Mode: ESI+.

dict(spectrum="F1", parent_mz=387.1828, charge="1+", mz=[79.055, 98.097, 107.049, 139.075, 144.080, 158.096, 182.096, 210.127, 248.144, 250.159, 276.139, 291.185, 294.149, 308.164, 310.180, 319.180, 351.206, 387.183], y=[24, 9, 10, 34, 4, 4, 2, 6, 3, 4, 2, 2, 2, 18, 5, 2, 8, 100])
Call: Precursor loses HCl to 351.206. Fragments with one fitting formula: 158.096 C11H12N+, 144.080 C10H10N+, 98.097 C6H12N+, 79.055 C6H7+. Candidate ion formulas, none certain: C22H28ClN2O2+ (100% of fragment height). It comes off at 145 s.

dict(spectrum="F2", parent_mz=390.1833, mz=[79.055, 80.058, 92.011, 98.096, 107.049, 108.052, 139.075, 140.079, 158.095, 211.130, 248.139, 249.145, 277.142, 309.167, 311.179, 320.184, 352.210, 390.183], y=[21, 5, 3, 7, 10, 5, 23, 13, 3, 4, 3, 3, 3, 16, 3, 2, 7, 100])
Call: Fragments with one fitting formula: 98.096 C6H12N+, 79.055 C6H7+. It comes off at 145 s.

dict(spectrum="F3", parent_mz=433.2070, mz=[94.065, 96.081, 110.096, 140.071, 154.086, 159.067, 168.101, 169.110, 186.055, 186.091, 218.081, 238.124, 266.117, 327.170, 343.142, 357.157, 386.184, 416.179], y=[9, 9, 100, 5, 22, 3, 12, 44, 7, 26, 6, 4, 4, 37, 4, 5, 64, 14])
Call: Precursor loses NH3 to 416.179. Fragments with one fitting formula: 110.096 C7H12N+, 96.081 C6H10N+, 94.065 C6H8N+. Candidate ion formulas, none certain: C21H29N4O6+ (100% of fragment height). It comes off at 146 s.

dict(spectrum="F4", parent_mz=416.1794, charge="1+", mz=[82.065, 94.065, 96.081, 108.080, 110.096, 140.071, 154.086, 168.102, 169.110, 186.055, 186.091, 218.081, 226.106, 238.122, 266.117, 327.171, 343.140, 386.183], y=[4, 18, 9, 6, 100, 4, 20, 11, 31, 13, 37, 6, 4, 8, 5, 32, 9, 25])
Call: Fragments with one fitting formula: 110.096 C7H12N+, 108.080 C7H10N+, 96.081 C6H10N+, 94.065 C6H8N+. It comes off at 146 s.

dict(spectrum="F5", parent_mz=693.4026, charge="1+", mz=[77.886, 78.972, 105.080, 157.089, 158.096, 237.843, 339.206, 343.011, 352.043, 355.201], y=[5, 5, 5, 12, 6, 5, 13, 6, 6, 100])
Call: Tentative composition C42H53N4O5+. (p = 0.77). It comes off at 149 s.
Fragment ions: 157.089 C11H11N+•; 158.096 C11H12N+; 339.206 C21H27N2O2+; 355.201 C21H27N2O3+

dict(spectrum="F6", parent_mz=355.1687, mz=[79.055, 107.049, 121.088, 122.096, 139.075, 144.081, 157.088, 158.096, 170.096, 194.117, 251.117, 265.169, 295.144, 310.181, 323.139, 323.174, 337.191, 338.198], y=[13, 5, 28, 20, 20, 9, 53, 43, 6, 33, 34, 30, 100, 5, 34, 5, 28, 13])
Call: Fragments with one fitting formula: 170.096 C12H12N+, 158.096 C11H12N+, 144.081 C10H10N+, 122.096 C8H12N+, 79.055 C6H7+. It comes off at 151 s.

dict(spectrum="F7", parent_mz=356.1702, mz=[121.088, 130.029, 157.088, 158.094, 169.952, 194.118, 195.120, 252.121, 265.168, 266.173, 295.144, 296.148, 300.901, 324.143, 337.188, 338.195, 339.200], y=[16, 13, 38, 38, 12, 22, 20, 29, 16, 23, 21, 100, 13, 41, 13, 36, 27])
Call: Precursor loses CH4O to 324.143, C2H4O2 to 296.148, C6H10O5 to 194.118. Candidate ion formulas, none certain: C17H26NO7+ (64% of fragment height). It comes off at 151 s.

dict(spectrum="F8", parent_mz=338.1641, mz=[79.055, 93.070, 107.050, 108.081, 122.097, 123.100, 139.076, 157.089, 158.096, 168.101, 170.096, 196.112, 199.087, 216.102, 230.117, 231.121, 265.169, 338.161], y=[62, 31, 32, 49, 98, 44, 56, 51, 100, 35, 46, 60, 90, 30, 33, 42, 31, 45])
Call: Fragments with one fitting formula: 170.096 C12H12N+, 158.096 C11H12N+, 122.097 C8H12N+, 108.081 C7H10N+, 107.050 C7H7O+, 93.070 C7H9+, 79.055 C6H7+. It comes off at 155 s.

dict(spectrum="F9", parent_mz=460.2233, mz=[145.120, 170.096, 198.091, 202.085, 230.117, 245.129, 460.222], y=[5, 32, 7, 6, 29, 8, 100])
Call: Tentative composition C27H30N3O4+. (p = 0.59). It comes off at 160 s.
Fragment ions: 170.096 C12H12N+; 198.091 C13H12NO+; 202.085 C12H12NO2+; 230.117 C14H16NO2+; 245.129 C14H17N2O2+; 460.222 precursor

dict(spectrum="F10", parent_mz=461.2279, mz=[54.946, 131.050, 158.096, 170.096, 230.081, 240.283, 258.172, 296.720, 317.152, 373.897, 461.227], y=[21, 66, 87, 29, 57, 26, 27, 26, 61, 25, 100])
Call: Fragments with one fitting formula: 170.096 C12H12N+, 158.096 C11H12N+. Candidate ion formulas, none certain: C24H33N2O7+ (69% of fragment height). It comes off at 161 s.

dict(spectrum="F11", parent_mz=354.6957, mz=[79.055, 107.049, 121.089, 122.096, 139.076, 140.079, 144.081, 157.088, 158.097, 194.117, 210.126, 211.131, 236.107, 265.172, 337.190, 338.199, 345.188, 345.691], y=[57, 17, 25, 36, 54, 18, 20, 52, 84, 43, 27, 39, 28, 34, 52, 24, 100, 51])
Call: Fragments with one fitting formula: 144.081 C10H10N+, 122.096 C8H12N+, 79.055 C6H7+. It comes off at 163 s.

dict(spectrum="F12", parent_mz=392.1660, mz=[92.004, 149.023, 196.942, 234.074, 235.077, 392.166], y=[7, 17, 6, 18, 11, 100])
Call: The ion is C21H24N2NaO4+. What was isolated is the M+1 isotope of that ion. (p = 0.94). It comes off at 180 s.

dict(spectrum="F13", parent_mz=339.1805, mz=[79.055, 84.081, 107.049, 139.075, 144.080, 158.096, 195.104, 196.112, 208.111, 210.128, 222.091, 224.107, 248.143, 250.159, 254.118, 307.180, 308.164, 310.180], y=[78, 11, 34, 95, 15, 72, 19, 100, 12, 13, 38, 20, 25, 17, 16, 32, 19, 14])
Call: Fragments with one fitting formula: 158.096 C11H12N+, 144.080 C10H10N+, 84.081 C5H10N+, 79.055 C6H7+. It comes off at 189 s.

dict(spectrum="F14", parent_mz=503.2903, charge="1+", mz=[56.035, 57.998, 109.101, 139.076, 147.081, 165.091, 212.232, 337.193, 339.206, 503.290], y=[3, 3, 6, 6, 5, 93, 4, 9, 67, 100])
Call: Fragments with one fitting formula: 109.101 C8H13+. Candidate ion formulas, none certain: C31H39N2O4+ (83% of fragment height); C22H49O8P2+ (89% of fragment height). It comes off at 191 s.

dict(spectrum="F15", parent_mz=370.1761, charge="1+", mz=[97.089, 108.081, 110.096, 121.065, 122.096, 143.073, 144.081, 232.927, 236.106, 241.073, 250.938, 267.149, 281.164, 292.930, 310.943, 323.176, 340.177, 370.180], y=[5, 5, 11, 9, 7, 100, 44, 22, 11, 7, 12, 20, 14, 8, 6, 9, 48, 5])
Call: Ion C20H24N3O4+, likely [M+H]+ of C20H23N3O4; structure open. (p = 0.72). It comes off at 194 s.
Fragment ions: 108.081 C7H10N+; 110.096 C7H12N+; 121.065 C8H9O+; 122.096 C8H12N+; 143.073 C10H9N+•; 144.081 C10H10N+; 236.106 C16H14NO+ (loss of C4H10N2O3); 267.149 C17H19N2O+ (loss of C3H5NO3); 281.164 C18H21N2O+ (loss of C2H3NO3); 370.180 precursor

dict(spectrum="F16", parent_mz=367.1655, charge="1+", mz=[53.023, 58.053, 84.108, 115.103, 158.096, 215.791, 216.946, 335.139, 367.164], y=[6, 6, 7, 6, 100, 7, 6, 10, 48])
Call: Ion C21H23N2O4+, likely [M+H]+ of C21H22N2O4; structure open. (p = 0.77). It comes off at 197 s.
Fragment ions: 158.096 C11H12N+; 335.139 C20H19N2O3+ (loss of CH4O); 367.164 precursor

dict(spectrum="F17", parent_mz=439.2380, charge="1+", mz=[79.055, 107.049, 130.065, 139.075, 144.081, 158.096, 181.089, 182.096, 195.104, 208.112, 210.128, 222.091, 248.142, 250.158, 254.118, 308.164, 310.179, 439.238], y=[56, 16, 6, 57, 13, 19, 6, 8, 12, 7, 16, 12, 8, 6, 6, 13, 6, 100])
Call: Tentative composition C29H31N2O2+. (p = 0.82). It comes off at 199 s.
Fragment ions: 79.055 C6H7+; 107.049 C7H7O+; 130.065 C9H8N+; 139.075 C8H11O2+; 144.081 C10H10N+; 158.096 C11H12N+; 181.089 C13H11N+•; 182.096 C13H12N+; 195.104 C14H13N+•; 208.112 C15H14N+; 210.128 C15H16N+; 222.091 C15H12NO+; 248.142 C18H18N+ (loss of C11H13NO2); 250.158 C18H20N+ (loss of C11H11NO2); 254.118 C16H16NO2+ (loss of C13H15N); 308.164 C20H22NO2+ (loss of C9H9N); 310.179 C20H24NO2+ (loss of C9H7N); 439.238 precursor

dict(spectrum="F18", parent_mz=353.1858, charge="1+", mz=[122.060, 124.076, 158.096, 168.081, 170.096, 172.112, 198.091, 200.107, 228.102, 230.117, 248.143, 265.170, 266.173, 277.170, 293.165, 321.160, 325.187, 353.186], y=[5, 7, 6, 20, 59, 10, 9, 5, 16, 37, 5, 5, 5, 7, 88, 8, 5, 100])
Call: Ion C21H25N2O3+, likely [M+H]+ of C21H24N2O3; structure open. (p = 0.89). It comes off at 201 s.
Fragment ions: 122.060 C7H8NO+; 124.076 C7H10NO+; 158.096 C11H12N+ (loss of C10H13NO3); 168.081 C12H10N+ (loss of C9H15NO3); 170.096 C12H12N+ (loss of C9H13NO3); 172.112 C12H14N+ (loss of C9H11NO3); 198.091 C13H12NO+ (loss of C8H13NO2); 200.107 C13H14NO+ (loss of C8H11NO2); 228.102 C14H14NO2+ (loss of C7H11NO); 230.117 C14H16NO2+ (loss of C7H9NO); 248.143 C18H18N+ (loss of C3H7NO3); 265.170 C18H21N2+ (loss of C3H4O3); 277.170 C19H21N2+ (loss of C2H4O3); 293.165 C19H21N2O+ (loss of C2H4O2); 321.160 C20H21N2O2+ (loss of CH4O); 353.186 precursor

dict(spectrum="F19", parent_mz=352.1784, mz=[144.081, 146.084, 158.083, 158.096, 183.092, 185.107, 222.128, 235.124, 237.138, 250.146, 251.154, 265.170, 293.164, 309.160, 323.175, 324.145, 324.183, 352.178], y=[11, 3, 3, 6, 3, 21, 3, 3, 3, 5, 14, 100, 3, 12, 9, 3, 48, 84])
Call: Precursor loses CO to 324.183. Fragments with one fitting formula: 158.096 C11H12N+, 144.081 C10H10N+. Candidate ion formulas, none certain: C18H27ClN3O2+ (95% of fragment height). It comes off at 201 s.

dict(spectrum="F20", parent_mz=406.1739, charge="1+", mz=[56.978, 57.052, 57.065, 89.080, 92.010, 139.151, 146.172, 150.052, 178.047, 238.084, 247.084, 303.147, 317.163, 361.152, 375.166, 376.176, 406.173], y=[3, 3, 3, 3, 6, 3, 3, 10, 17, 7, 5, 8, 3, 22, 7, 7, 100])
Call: Tentative composition C21H25N3NaO4+. (p = 0.68). It comes off at 222 s.
Fragment ions: 92.010 C3H3NNaO+; 150.052 C6H9NNaO2+; 178.047 C7H9NNaO3+; 247.084 C14H12N2NaO+ (loss of C7H13NO3); 303.147 C18H20N2NaO+ (loss of C3H5NO3); 317.163 C19H22N2NaO+ (loss of C2H3NO3); 361.152 C20H22N2NaO3+ (loss of CH3NO); 406.173 precursor

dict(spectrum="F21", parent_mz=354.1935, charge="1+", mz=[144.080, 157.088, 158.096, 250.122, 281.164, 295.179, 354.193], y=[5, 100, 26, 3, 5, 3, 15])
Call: Fragments with one fitting formula: 158.096 C11H12N+, 144.080 C10H10N+. Candidate ion formulas, none certain: C18H28NO6+ (100% of fragment height). It comes off at 224 s.

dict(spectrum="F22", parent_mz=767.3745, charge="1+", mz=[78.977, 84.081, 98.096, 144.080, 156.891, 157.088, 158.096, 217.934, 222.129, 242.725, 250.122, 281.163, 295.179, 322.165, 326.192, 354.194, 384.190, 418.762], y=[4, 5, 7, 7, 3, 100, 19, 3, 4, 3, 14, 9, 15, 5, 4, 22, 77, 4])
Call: Tentative composition C42H51N6O8+. This ion alone may not settle the call. (p = 0.63). It comes off at 224 s.
Fragment ions: 84.081 C5H10N+; 98.096 C6H12N+; 144.080 C10H10N+; 157.088 C11H11N+•; 158.096 C11H12N+; 250.122 C17H16NO+; 295.179 C19H23N2O+; 384.190 C21H26N3O4+

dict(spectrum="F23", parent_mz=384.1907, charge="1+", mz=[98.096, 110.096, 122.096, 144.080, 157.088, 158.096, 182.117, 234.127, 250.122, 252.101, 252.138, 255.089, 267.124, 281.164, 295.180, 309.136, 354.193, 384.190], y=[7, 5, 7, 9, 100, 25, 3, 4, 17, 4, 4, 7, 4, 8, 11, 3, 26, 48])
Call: Ion C21H26N3O4+, likely [M+H]+ of C21H25N3O4; structure open. (p = 0.85). It comes off at 224 s.
Fragment ions: 98.096 C6H12N+; 110.096 C7H12N+; 122.096 C8H12N+; 144.080 C10H10N+; 157.088 C11H11N+•; 158.096 C11H12N+; 250.122 C17H16NO+ (loss of C4H10N2O3); 252.101 C16H14NO2+ (loss of C5H12N2O2); 281.164 C18H21N2O+ (loss of C3H5NO3); 295.180 C19H23N2O+ (loss of C2H3NO3); 384.190 precursor

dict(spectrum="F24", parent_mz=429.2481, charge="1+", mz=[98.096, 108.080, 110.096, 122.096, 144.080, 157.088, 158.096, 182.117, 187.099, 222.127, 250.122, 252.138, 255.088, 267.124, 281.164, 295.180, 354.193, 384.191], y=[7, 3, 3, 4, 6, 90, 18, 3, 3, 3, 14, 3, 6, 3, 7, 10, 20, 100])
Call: Precursor loses C2H7N to 384.191. Fragments with one fitting formula: 158.096 C11H12N+, 144.080 C10H10N+, 98.096 C6H12N+. It comes off at 225 s.

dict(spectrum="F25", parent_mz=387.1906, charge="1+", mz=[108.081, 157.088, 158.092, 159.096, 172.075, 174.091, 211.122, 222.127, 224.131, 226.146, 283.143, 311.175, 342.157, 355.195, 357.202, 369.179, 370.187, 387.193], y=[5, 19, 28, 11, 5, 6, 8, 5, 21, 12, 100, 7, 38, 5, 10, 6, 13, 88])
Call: Tentative composition C21H27N2O5+. (p = 0.58). It comes off at 225 s.
Fragment ions: 108.081 C7H10N+; 157.088 C11H11N+•; 172.075 C11H10NO+; 174.091 C11H12NO+; 211.122 C14H15N2+ (loss of C7H12O5); 222.127 C16H16N+ (loss of C5H11NO5); 224.131 C15H16N2+•; 226.146 C15H18N2+•; 283.143 C17H19N2O2+ (loss of C4H8O3); 311.175 C19H23N2O2+ (loss of C2H4O3); 342.157 C19H22N2O4+•; 369.179 C21H25N2O4+ (loss of H2O); 370.187 C21H26N2O4+•; 387.193 precursor

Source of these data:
Mass spectrometer: LTQ Orbitrap
Preparation in this study: Pure compounds analysed by LC-MS/MS on an LTQ Orbitrap in positive ion mode.
Run details: material: pure plant-isolated natural compound; run type: standard; method: LTQ Orbitrap, positive mode
Data set: MSMS-Chooser-[PF078-Stds-01]
Tags: Natural produtcs, Plant isolated compounds, Pure compounds
Repository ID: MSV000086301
